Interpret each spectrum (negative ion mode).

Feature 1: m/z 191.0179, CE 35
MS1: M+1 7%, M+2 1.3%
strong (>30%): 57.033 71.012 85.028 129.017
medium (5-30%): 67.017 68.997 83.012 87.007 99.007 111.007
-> Ion formula C6H7O7-; adduct and structure open. Much of the strong signal is not assigned to this ion. Eluted at 278 s.

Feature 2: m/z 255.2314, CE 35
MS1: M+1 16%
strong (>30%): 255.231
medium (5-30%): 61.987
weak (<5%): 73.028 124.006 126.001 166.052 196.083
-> Best ion formula, uncertain: C16H31O2-. Eluted at 279 s.

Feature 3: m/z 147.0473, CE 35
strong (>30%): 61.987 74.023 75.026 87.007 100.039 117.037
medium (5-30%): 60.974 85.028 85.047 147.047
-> Best ion formula, uncertain: C5H8NO4-. What was isolated is the M+1 isotope of that ion. The spectrum may be mixed. Eluted at 282 s.

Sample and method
Organism or sample type: Mus musculus
Acquired on: Thermo Q Exactive Orbitrap
Study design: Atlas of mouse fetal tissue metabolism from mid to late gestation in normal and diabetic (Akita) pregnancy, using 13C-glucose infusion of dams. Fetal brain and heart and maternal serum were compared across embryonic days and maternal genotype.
Time: embryonic day 15
Treatment: 13C-glucose infusion of dam for 3 hours
Genotype: wild type dam
Material: fetal brain
Health: normal pregnancy (euglycemic)
Study: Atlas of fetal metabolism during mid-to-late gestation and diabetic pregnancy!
